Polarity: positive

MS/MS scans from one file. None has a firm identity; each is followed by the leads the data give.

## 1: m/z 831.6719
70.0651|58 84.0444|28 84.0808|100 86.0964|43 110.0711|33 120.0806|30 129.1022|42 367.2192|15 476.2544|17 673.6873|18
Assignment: By mass alone: 129.1022 C6H13N2O+, 120.0806 C8H10N+, 110.0711 C5H8N3+, 86.0964 C5H12N+, 84.0808 C5H10N+, 84.0444 C4H6NO+, 70.0651 C4H8N+. Often a marker: 120.0806 (phenylalanine immonium), 110.0711 (histidine immonium), 86.0964 (leucine or isoleucine immonium); isomers are possible.

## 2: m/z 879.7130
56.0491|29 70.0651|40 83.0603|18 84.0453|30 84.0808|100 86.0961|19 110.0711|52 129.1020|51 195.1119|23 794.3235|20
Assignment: By mass alone: 110.0711 C5H8N3+, 86.0961 C5H12N+, 84.0808 C5H10N+, 83.0603 C4H7N2+, 70.0651 C4H8N+, 56.0491 C3H6N+. Often a marker: 110.0711 (histidine immonium), 86.0961 (leucine or isoleucine immonium), 84.0808 (lysine or pipecolate immonium); isomers are possible.

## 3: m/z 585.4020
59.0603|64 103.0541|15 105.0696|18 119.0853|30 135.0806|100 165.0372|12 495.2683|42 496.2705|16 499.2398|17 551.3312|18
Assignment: By mass alone: 135.0806 C9H11O+, 119.0853 C9H11+, 105.0696 C8H9+, 103.0541 C8H7+, 59.0603 C2H7N2+.

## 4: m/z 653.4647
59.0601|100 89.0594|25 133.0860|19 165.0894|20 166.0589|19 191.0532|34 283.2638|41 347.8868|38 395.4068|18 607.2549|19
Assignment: By mass alone: 133.0860 C6H13O3+, 89.0594 C4H9O2+, 59.0601 C2H7N2+. Often a marker: 133.0860 (polyethylene glycol unit), 89.0594 (polyethylene glycol unit); isomers are possible.

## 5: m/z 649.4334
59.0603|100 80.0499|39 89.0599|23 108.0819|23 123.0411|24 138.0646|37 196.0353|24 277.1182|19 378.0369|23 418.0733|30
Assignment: By mass alone: 89.0599 C4H9O2+, 80.0499 C5H6N+, 59.0603 C2H7N2+. Often a marker: 89.0599 (polyethylene glycol unit); isomers are possible.

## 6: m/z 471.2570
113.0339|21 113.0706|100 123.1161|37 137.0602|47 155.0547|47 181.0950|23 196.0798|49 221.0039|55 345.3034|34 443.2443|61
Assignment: By mass alone: 137.0602 C8H9O2+, 123.1161 C9H15+, 113.0706 C5H9N2O+, 113.0339 C4H5N2O2+.

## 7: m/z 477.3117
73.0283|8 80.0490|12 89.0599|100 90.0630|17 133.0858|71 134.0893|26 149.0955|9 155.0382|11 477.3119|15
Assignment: By mass alone: 133.0858 C6H13O3+, 89.0599 C4H9O2+, 80.0490 C5H6N+, 73.0283 C3H5O2+. Often a marker: 133.0858 (polyethylene glycol unit), 89.0599 (polyethylene glycol unit); isomers are possible.

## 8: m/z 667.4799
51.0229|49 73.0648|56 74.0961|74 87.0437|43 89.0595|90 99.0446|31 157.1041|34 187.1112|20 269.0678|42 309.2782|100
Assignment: By mass alone: 99.0446 C5H7O2+, 89.0595 C4H9O2+, 87.0437 C4H7O2+, 74.0961 C4H12N+, 73.0648 C4H9O+, 51.0229 C4H3+. Often a marker: 89.0595 (polyethylene glycol unit); isomers are possible.

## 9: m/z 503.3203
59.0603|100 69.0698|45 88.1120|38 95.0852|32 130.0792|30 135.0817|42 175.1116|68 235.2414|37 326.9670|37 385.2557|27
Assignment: By mass alone: 95.0852 C7H11+, 88.1120 C5H14N+, 69.0698 C5H9+, 59.0603 C2H7N2+.

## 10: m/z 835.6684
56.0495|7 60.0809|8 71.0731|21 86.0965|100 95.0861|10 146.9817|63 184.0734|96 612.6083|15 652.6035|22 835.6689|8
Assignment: By mass alone: 95.0861 C7H11+, 86.0965 C5H12N+, 60.0809 C3H10N+, 56.0495 C3H6N+.

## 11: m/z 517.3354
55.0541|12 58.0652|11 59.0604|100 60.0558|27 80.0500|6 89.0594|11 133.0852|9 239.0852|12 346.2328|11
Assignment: By mass alone: 89.0594 C4H9O2+, 80.0500 C5H6N+, 59.0604 C2H7N2+, 58.0652 C3H8N+, 55.0541 C4H7+. Ranked ion formulas (unconfirmed): C23H45N6O7+ 0.26.

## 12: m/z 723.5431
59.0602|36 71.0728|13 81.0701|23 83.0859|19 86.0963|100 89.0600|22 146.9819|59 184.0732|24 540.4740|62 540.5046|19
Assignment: Main product ions: 540.4740 C34H63NNaO2+, 146.9819 C2H5NaO4P+, 86.0963 C5H12N+, 59.0602 C2H7N2+. Tentatively the lipid SM 34:2;O2 (C39H77N2O6P, [M+Na]+).

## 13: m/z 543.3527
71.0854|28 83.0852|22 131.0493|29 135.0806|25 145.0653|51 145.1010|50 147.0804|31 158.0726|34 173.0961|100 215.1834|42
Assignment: By mass alone: 145.1010 C11H13+, 135.0806 C9H11O+, 83.0852 C6H11+, 71.0854 C5H11+.

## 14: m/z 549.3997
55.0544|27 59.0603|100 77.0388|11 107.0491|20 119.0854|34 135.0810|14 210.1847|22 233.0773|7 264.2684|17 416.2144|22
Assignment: By mass alone: 135.0810 C9H11O+, 119.0854 C9H11+, 107.0491 C7H7O+, 77.0388 C6H5+, 59.0603 C2H7N2+, 55.0544 C4H7+.

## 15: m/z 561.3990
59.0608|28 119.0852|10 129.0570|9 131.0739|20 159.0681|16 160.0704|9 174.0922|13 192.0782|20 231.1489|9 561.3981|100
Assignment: By mass alone: 119.0852 C9H11+, 59.0608 C2H7N2+.
